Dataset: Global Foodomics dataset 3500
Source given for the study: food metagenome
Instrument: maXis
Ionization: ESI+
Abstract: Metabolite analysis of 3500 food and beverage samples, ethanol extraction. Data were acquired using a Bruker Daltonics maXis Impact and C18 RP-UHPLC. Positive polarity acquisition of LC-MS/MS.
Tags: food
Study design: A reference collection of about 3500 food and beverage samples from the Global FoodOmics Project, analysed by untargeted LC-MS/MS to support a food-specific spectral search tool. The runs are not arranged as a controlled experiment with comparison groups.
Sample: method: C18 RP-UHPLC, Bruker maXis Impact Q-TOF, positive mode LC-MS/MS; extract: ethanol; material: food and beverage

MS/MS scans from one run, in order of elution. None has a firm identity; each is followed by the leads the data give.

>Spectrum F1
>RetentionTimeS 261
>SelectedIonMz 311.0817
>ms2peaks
<92.0501, 0.113> C6H6N+ (piece *c1ccc(N)cc1)
<108.0450, 0.431> C6H6NO+
<141.0552, 0.048> C7H9O3+
<154.0619, 0.121> C6H8N3O2+ (piece *Nc1cc(OC)nc(OC)n1)
<155.0698, 0.078>
<156.0121, 0.360> C6H6NO2S+ (piece *S(=O)(=O)c1ccc(N)cc1)
<156.0777, 1.000> C6H10N3O2+ (piece *Nc1cc(OC)nc(OC)n1)
<157.0482, 0.050>
<157.0798, 0.066>
<173.0590, 0.084>
<218.0241, 0.063> C6H8N3O4S+ (piece *S(=O)(=O)Nc1cc(OC)nc(OC)n1)
<230.0815, 0.042>
<245.1034, 0.095> C12H13N4O2+ (loss of H2O2S)
<311.0826, 0.150> precursor
Call: [M+H]+ of C12H14N4O4S, probably Sulfadimethoxine, COc1cc(NS(=O)(=O)c2ccc(N)cc2)nc(OC)n1.
Structure candidates for C12H14N4O4S [M+H]+, most likely first: 79% Sulfadimethoxine, COc1cc(NS(=O)(=O)c2ccc(N)cc2)nc(OC)n1; 9% sulphamoprine, COc1cc(OC)nc(NS(=O)(=O)c2ccc(N)cc2)n1; 5% Sulfadoxine, COc1ncnc(NS(=O)(=O)c2ccc(N)cc2)c1OC; 7% none of these

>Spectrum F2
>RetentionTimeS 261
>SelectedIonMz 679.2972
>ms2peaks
<166.0873, 0.345> C9H12NO2+
<204.0661, 0.222> C11H10NO3+
<299.1411, 0.150> C17H19N2O3+
<315.1327, 0.148> C12H19N4O6+
<325.1199, 0.426> C18H17N2O4+
<337.1187, 0.995> C19H17N2O4+
<338.1224, 0.211>
<462.2013, 0.165> C23H30N2O8+•
<464.2191, 0.395> C26H30N3O5+
<490.1979, 1.000> C27H28N3O6+
<491.2023, 0.309>
<522.2236, 0.477>
<523.2311, 0.195> C25H35N2O10+
<647.2703, 0.307>
Call: [M+H]+ of C35H42N4O10; best candidate, uncertain: Hv-NCC-1, COC(=O)C1C(=O)c2c([nH]c(Cc3[nH]c(C=O)c(C)c3CCO)c2C)C1c1[nH]c(CC2NC(=O)C(C(O)CO)=C2C)c(C)c1CCC(=O)O.
Structure candidates for C35H42N4O10 [M+H]+, most likely first: 68% Hv-NCC-1, COC(=O)C1C(=O)c2c([nH]c(Cc3[nH]c(C=O)c(C)c3CCO)c2C)C1c1[nH]c(CC2NC(=O)C(C(O)CO)=C2C)c(C)c1CCC(=O)O; 32% none of these

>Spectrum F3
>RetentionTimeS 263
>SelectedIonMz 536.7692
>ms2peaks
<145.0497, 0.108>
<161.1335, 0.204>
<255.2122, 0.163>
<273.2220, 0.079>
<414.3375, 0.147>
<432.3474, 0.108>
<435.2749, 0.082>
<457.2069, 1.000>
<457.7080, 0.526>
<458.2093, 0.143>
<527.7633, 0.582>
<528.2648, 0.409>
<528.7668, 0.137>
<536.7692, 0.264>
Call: Low-mass fragments fit 161.1335 C12H17+. Formula: undetermined. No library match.

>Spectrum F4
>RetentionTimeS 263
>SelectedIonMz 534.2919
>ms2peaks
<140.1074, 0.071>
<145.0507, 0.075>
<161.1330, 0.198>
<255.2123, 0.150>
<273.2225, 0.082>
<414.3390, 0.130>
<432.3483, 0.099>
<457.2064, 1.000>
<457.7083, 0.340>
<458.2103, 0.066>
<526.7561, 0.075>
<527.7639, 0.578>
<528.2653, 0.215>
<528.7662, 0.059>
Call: Low-mass fragments fit 161.1330 C12H17+. Formula: undetermined. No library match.

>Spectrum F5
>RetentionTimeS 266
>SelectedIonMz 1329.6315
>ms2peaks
<133.0503, 0.069> C5H9O4+
<145.0497, 0.133> C6H9O4+
<163.0607, 0.189> C6H11O5+
<295.1032, 0.197> C11H19O9+
<325.1135, 0.149> C12H21O10+
<397.3124, 0.070> C27H41O2+
<399.3261, 0.148> C27H43O2+
<415.3220, 0.372> C27H43O3+
<416.3253, 0.120>
<417.3373, 1.000> C27H45O3+
<418.3411, 0.270>
<577.3750, 0.111>
<579.3901, 0.347>
<580.3931, 0.115>
Call: Best ion formula, uncertain: C61H101O31+.

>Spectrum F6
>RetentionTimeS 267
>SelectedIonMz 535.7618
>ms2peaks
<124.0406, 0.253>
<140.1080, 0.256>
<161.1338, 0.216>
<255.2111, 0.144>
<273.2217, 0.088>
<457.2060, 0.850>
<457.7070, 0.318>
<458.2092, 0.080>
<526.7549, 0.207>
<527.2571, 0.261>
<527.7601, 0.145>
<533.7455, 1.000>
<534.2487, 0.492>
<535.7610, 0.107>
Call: Low-mass fragments fit 161.1338 C12H17+, 140.1080 C8H14NO+, 124.0406 C6H6NO2+. Formula: undetermined. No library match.

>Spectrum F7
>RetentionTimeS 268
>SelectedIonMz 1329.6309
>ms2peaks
<133.0503, 0.059> C5H9O4+
<145.0499, 0.110> C6H9O4+
<163.0611, 0.190> C6H11O5+
<259.0822, 0.056> C11H15O7+
<295.1028, 0.183> C11H19O9+
<325.1130, 0.110> C12H21O10+
<397.3123, 0.060> C27H41O2+
<399.3272, 0.147> C27H43O2+
<415.3217, 0.169> C27H43O3+
<417.3371, 1.000> C27H45O3+
<418.3404, 0.258>
<577.3747, 0.059>
<579.3896, 0.316>
<580.3937, 0.123>
Call: Best ion formula, uncertain: C61H101O31+.

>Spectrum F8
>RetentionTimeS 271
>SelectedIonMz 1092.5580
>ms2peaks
<133.0505, 0.048> C5H9O4+
<145.0502, 0.098> C6H9O4+
<149.0964, 0.094> C10H13O+
<163.0609, 0.094> C6H11O5+
<255.2107, 0.097> C19H27+
<273.2230, 0.074> C19H29O+
<325.1140, 0.042> C12H21O10+
<385.3135, 0.034>
<414.3379, 0.037> C27H44NO2+
<1032.5377, 0.904> C50H82NO21+ (loss of C2H4O2)
<1033.5409, 0.483>
<1034.5469, 0.162>
<1035.5377, 0.034>
<1092.5569, 1.000> precursor
Call: Best ion formula, uncertain: C52H86NO23+.
Structure candidates for C52H85NO23 [M+H]+, most likely first: 40% CC(=O)OC1CC(C)CNC12OC1CC3C4CCC5CC(OC6OC(CO)C(OC7OC(CO)C(O)C(OC8OCC(O)C(O)C8O)C7OC7OC(CO)C(O)C(O)C7O)C(O)C6O)CCC5(C)C4CCC3(C)C1C2C; 60% none of these

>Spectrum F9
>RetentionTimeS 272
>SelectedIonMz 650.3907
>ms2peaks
<147.1178, 0.050> C11H15+
<154.0864, 0.176> C8H12NO2+
<161.1329, 0.108> C12H17+
<255.2115, 0.318> C19H27+
<256.2148, 0.055>
<257.2254, 0.059>
<273.2222, 0.059> C19H29O+
<435.2764, 0.159> C25H39O6+
<590.3737, 0.143> C33H52NO8+ (loss of C2H4O2)
<591.3759, 0.057>
<608.3814, 0.398> C33H54NO9+ (loss of C2H2O)
<609.3848, 0.198>
<632.3779, 0.112>
<650.3904, 1.000> precursor
Call: Best ion formula, uncertain: C35H56NO10+.

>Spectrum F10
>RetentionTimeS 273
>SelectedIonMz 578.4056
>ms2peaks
<114.0921, 0.019> C6H12NO+
<126.1291, 0.012> C8H16N+
<147.1168, 0.021> C11H15+
<159.1180, 0.016> C12H15+
<161.1335, 0.051> C12H17+
<255.2115, 0.169> C19H27+
<256.2152, 0.035>
<273.2205, 0.023>
<435.2745, 0.042> C25H39O6+
<436.2783, 0.014>
<560.3944, 0.095> C33H54NO6+ (loss of H2O)
<561.3973, 0.042>
<562.3977, 0.010>
<578.4056, 1.000> precursor
Call: Likely CC1CCC2(NC1)OC1CC3C4CCC5CC(OC6OC(CO)C(O)C(O)C6O)CCC5(C)C4CCC3(C)C1C2C or a close isomer (C33H55NO7, [M+H]+). Class: Steroids and steroid derivatives.
Structure candidates for C33H55NO7 [M+H]+, most likely first: 71% CC1CCC2(NC1)OC1CC3C4CCC5CC(OC6OC(CO)C(O)C(O)C6O)CCC5(C)C4CCC3(C)C1C2C; 29% none of these

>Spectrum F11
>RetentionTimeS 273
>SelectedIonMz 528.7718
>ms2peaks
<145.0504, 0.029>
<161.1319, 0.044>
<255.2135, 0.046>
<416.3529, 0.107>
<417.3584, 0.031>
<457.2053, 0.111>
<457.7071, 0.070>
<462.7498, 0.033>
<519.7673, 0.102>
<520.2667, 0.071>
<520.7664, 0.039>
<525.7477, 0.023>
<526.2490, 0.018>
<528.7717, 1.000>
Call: Formula: undetermined. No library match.

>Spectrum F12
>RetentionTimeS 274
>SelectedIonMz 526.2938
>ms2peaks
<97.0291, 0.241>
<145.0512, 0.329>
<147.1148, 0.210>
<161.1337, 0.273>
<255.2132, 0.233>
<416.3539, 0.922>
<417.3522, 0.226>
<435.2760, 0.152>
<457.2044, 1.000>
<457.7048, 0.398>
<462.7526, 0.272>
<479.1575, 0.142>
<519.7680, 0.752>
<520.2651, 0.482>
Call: Low-mass fragments fit 161.1337 C12H17+. Formula: undetermined. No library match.

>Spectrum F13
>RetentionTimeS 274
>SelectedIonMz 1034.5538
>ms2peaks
<145.0496, 0.058> C6H9O4+
<163.0418, 0.047>
<163.0595, 0.048>
<169.1228, 0.046> C10H17O2+
<255.2115, 0.064> C19H27+
<399.3220, 0.058>
<415.3139, 0.062>
<416.3531, 0.109> C27H46NO2+
<417.3375, 0.143> C27H45O3+
<418.3446, 0.039> C27H46O3+•
<741.4436, 0.129> C39H65O13+
<742.4534, 0.047> C39H66O13+•
<1032.5358, 0.062>
<1034.5544, 1.000> precursor
Call: Likely Tomatine, CC1CCC2(NC1)OC1CC3C4CCC5CC(OC6OC(CO)C(OC7OC(CO)C(O)C(OC8OCC(O)C(O)C8O)C7OC7OC(CO)C(O)C(O)C7O)C(O)C6O)CCC5(C)C4CCC3(C)C1C2C or a close isomer (C50H83NO21, [M+H]+).
Structure candidates for C50H83NO21 [M+H]+, most likely first: 48% Tomatine, CC1CCC2(NC1)OC1CC3C4CCC5CC(OC6OC(CO)C(OC7OC(CO)C(O)C(OC8OCC(O)C(O)C8O)C7OC7OC(CO)C(O)C(O)C7O)C(O)C6O)CCC5(C)C4CCC3(C)C1C2C; 22% CC1CCC2(NC1)OC1CC3C4CCC5CC(OC6OC(CO)C(OC7OC(CO)C(OC8OCC(O)C(O)C8O)C(O)C7OC7OC(CO)C(O)C(O)C7O)C(O)C6O)CCC5(C)C4CCC3(C)C1C2C; 6% CC1CCC2(NC1)OC1CC3C4CCC5CC(OC6OC(CO)C(OC7OC(CO)C(O)C(O)C7OC7OC(CO)C(O)C(O)C7O)C(OC7OCC(O)C(O)C7O)C6O)CCC5(C)C4CCC3(C)C1C2C; 6% CC1CCC2(NC1)OC1CC3C4CCC5CC(OC6OC(CO)C(OC7OC(CO)C(O)C(OC8OCC(O)C(O)C8O)C7O)C(O)C6OC6OC(CO)C(O)C(O)C6O)CCC5(C)C4CCC3(C)C1C2C; 18% none of these

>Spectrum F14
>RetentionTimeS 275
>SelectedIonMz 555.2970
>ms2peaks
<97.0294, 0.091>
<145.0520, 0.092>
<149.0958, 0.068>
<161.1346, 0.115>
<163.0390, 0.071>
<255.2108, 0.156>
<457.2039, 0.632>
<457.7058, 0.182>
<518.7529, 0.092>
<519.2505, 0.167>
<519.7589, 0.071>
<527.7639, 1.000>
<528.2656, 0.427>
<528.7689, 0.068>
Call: Low-mass fragments fit 97.0294 C5H5O2+. Formula: undetermined. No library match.

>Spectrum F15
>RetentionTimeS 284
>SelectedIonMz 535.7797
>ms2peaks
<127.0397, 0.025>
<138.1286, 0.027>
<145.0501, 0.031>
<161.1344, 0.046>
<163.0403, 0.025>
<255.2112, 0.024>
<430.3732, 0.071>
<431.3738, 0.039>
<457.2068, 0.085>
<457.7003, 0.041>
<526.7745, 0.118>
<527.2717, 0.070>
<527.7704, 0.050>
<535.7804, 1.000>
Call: Low-mass fragments fit 138.1286 C9H16N+. Formula: undetermined. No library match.

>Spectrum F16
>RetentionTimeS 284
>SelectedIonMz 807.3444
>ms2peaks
<325.1196, 0.149> C18H17N2O4+
<337.1195, 0.244> C19H17N2O4+
<448.1890, 0.144> C25H26N3O5+
<449.1942, 0.139> C22H29N2O8+
<450.2033, 0.189> C25H28N3O5+
<490.1979, 0.473> C27H28N3O6+
<491.2032, 0.292>
<492.2106, 0.257> C21H34NO12+
<522.2239, 0.308>
<523.2305, 0.209>
<613.2659, 1.000>
<614.2688, 0.519> C38H36N3O5+
<645.2926, 0.405>
<646.2962, 0.193>
Call: Tentatively C=CC1=C(C)C(Cc2[nH]c(C3c4[nH]c(Cc5[nH]c(C=O)c(C)c5CCOC5OC(CO)C(O)C(O)C5O)c(C)c4C(=O)C3C(=O)OC)c(CCC(=O)O)c2C)NC1=O or a related isomer (C41H50N4O13, [M+H]+).
Structure candidates for C41H50N4O13 [M+H]+, most likely first: 50% C=CC1=C(C)C(Cc2[nH]c(C3c4[nH]c(Cc5[nH]c(C=O)c(C)c5CCOC5OC(CO)C(O)C(O)C5O)c(C)c4C(=O)C3C(=O)OC)c(CCC(=O)O)c2C)NC1=O; 50% none of these

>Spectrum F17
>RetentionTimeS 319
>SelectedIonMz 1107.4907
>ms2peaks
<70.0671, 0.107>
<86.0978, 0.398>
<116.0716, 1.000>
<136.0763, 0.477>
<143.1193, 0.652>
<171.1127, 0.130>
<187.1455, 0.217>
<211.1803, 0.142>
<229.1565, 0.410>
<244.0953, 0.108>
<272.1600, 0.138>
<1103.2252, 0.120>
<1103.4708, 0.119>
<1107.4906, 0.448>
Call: Low-mass fragments fit 143.1193 C7H15N2O+, 116.0716 C5H10NO2+, 86.0978 C5H12N+. Formula: undetermined. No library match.

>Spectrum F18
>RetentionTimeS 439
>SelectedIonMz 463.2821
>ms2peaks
<81.0722, 0.040>
<93.0703, 0.052> C7H9+
<95.0873, 0.066>
<98.9832, 0.078>
<109.1015, 0.086> C8H13+
<127.0167, 0.096> C2H8O4P+
<135.1198, 0.043>
<155.0081, 0.047>
<183.0423, 0.120> C5H12O5P+
<201.0505, 0.061>
<263.2386, 0.074> C18H31O+
<337.2747, 1.000> C21H37O3+
<338.2773, 0.199>
Call: Tentatively CCCCCC=CCC=CCCCCCCCC(=O)OCC(O)COP(=O)(O)OCC or a related isomer (C23H43O7P, [M+H]+).
Structure candidates for C23H43O7P [M+H]+, most likely first: 41% CCCCCC=CCC=CCCCCCCCC(=O)OCC(O)COP(=O)(O)OCC; 5% CCCCCC=CCC=CCCCCCCCC(=O)OC(CO)COP(=O)(O)OCC (in silico); 54% none of these

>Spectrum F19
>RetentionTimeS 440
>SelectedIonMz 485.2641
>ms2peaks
<81.0722, 0.030>
<95.0870, 0.079> C7H11+
<109.1022, 0.069> C8H13+
<135.1200, 0.032>
<147.1172, 0.033>
<148.9982, 1.000> C2H7NaO4P+
<167.0075, 0.037>
<223.0346, 0.054> C5H13NaO6P+
<337.2739, 0.709>
<338.2782, 0.186>
<339.2816, 0.032>
<359.2551, 0.046>
<377.2664, 0.048> C21H38NaO4+
<485.2650, 0.357> precursor
Call: Tentatively CCCCCC=CCC=CCCCCCCCC(=O)OCC(O)COP(=O)(O)OCC or a related isomer (C23H43O7P, [M+Na]+).
Structure candidates for C23H43O7P [M+Na]+, most likely first: 35% CCCCCC=CCC=CCCCCCCCC(=O)OCC(O)COP(=O)(O)OCC; 7% CCCCCC=CCC=CCCCCCCCC(=O)OCC(O)COP(=O)(OC)OC (in silico); 58% none of these

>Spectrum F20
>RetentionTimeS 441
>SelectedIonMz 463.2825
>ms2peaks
<81.0710, 0.037>
<95.0861, 0.077> C7H11+
<98.9852, 0.073> H4O4P+
<109.1020, 0.065> C8H13+
<123.1184, 0.036>
<127.0163, 0.114> C2H8O4P+
<133.1027, 0.045> C10H13+
<155.0115, 0.088> C3H8O5P+
<183.0429, 0.072> C5H12O5P+
<201.0534, 0.046> C5H14O6P+
<263.2387, 0.038>
<337.2749, 1.000> C21H37O3+
<338.2776, 0.222>
<339.2800, 0.036>
Call: Tentatively CCCCCC=CCC=CCCCCCCCC(=O)OCC(O)COP(=O)(O)OCC or a related isomer (C23H43O7P, [M+H]+).
Structure candidates for C23H43O7P [M+H]+, most likely first: 41% CCCCCC=CCC=CCCCCCCCC(=O)OCC(O)COP(=O)(O)OCC; 5% CCCCCC=CCC=CCCCCCCCC(=O)OC(CO)COP(=O)(O)OCC (in silico); 54% none of these

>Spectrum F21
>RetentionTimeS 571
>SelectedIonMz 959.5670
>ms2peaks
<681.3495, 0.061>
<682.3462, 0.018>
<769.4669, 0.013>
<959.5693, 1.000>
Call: Best ion formula, uncertain: C51H85NaO13P+.

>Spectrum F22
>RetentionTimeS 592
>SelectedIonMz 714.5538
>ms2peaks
<233.2279, 0.040> C17H29+
<245.2270, 0.039>
<250.2538, 0.124> C17H32N+
<262.2539, 1.000> C18H32N+
<263.2578, 0.249>
<272.2578, 0.044>
<280.2650, 0.165> C18H34NO+
<504.4788, 0.073> C33H62NO2+
<516.4786, 0.228> C34H62NO2+
<517.4823, 0.130>
<518.4957, 0.062> C34H64NO2+
<534.4893, 0.172> C34H64NO3+
<535.4917, 0.079>
<696.5417, 0.077> C40H74NO8+ (loss of H2O)
Call: Tentatively the lipid HexCer 34:2;O3 (C40H75NO9, [M+H]+).

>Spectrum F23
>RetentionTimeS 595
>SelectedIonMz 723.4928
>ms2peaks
<148.9980, 1.000> C2H7NaO4P+
<167.0098, 0.087> C2H9NaO5P+
<465.2406, 0.158> C23H39NaO6P+
<573.4884, 0.205>
<575.5002, 0.135>
<595.4735, 0.465>
<596.4768, 0.109>
<597.4825, 0.328>
<598.4877, 0.185>
<599.5027, 0.528> C37H68NaO4+
<600.5090, 0.110>
<613.4845, 0.075>
<721.4814, 0.729>
<723.4872, 0.324>
Call: Tentatively CCCCCC=CCC=CCCCCCCCC(=O)OCC(COP(=O)(O)OCC)OC(=O)CCCCCCCCCCCCCCC or a related isomer (C39H73O8P, [M+Na]+). This scan alone may not settle the call.
Structure candidates for C39H73O8P [M+Na]+, most likely first: 30% 1-palmitoyl-2-linoleoyl-glycero-3-phosphoethanol, CCCCCC=CCC=CCCCCCCCC(=O)OC(COC(=O)CCCCCCCCCCCCCCC)COP(=O)(O)OCC; 15% CCCCCC=CCC=CCCCCCCCC(=O)OCC(COP(=O)(O)OCC)OC(=O)CCCCCCCCCCCCCCC; 3% CCCCCC=CCC=CCCCCCCCC(=O)OC(COC(=O)C(C)CCCCCCCCCCCCC)COP(=O)(O)OCC; 52% none of these

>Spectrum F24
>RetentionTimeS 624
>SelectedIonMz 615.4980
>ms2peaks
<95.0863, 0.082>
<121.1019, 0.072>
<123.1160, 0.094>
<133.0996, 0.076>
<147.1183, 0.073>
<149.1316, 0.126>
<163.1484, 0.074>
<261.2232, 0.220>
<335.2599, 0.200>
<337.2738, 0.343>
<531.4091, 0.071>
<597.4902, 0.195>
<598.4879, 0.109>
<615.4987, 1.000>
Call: Best ion formula, uncertain: C39H67O5+.

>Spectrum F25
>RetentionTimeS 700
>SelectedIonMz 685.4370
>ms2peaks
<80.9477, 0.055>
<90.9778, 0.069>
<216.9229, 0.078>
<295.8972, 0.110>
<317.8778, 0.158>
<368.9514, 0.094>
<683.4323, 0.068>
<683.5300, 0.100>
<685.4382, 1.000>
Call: Best ion formula, uncertain: C42H63NaO4P+. Another ion of the same compound would help confirm this.

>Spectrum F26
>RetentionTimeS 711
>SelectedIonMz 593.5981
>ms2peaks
<158.9668, 0.035>
<195.9723, 0.036>
<235.9652, 0.032>
<263.9584, 0.057>
<309.3275, 0.155> C20H41N2+
<310.3109, 1.000> C20H40NO+
<311.3151, 0.196>
<327.3362, 0.219>
<328.3449, 0.065>
<368.9490, 0.106>
<386.9626, 0.047>
<436.9427, 0.072>
<593.5993, 0.031> precursor
Call: Likely CCCCCCCCCCCCCCCCCC(=O)NCCNC(=O)CCCCCCCCCCCCCCCCC or a close isomer (C38H76N2O2, [M+H]+).
Structure candidates for C38H76N2O2 [M+H]+, most likely first: 74% CCCCCCCCCCCCCCCCCC(=O)NCCNC(=O)CCCCCCCCCCCCCCCCC; 26% none of these

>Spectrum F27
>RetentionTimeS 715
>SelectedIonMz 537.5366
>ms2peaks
<195.9714, 0.034>
<200.9561, 0.022>
<254.2451, 0.020>
<281.2968, 0.137> C18H37N2+
<282.2810, 1.000> C18H36NO+
<283.2848, 0.212>
<284.2865, 0.023>
<299.3077, 0.162> C18H39N2O+
<300.3093, 0.045>
<537.5346, 0.038> precursor
Call: Tentatively N-[2-(hexadecanoylamino)ethyl]hexadecanamide, CCCCCCCCCCCCCCCC(=O)NCCNC(=O)CCCCCCCCCCCCCCC or a related isomer (C34H68N2O2, [M+H]+). Class: Fatty Acyls.
Structure candidates for C34H68N2O2 [M+H]+, most likely first: 68% N-[2-(hexadecanoylamino)ethyl]hexadecanamide, CCCCCCCCCCCCCCCC(=O)NCCNC(=O)CCCCCCCCCCCCCCC; 32% none of these

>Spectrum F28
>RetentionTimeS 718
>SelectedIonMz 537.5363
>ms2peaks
<281.2957, 0.133> C18H37N2+
<282.2803, 1.000> C18H36NO+
<283.2834, 0.196>
<299.3077, 0.179> C18H39N2O+
<300.3100, 0.027>
<537.5358, 0.034> precursor
Call: Tentatively N-[2-(hexadecanoylamino)ethyl]hexadecanamide, CCCCCCCCCCCCCCCC(=O)NCCNC(=O)CCCCCCCCCCCCCCC or a related isomer (C34H68N2O2, [M+H]+). Class: Fatty Acyls.
Structure candidates for C34H68N2O2 [M+H]+, most likely first: 68% N-[2-(hexadecanoylamino)ethyl]hexadecanamide, CCCCCCCCCCCCCCCC(=O)NCCNC(=O)CCCCCCCCCCCCCCC; 32% none of these

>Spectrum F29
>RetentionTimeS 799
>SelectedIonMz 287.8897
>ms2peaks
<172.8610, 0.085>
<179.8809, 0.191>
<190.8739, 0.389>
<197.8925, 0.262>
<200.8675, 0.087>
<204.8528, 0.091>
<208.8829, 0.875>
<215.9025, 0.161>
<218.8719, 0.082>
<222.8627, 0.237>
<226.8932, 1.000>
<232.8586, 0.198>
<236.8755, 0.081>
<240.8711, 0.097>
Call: Likely inorganic or metal-containing ion.
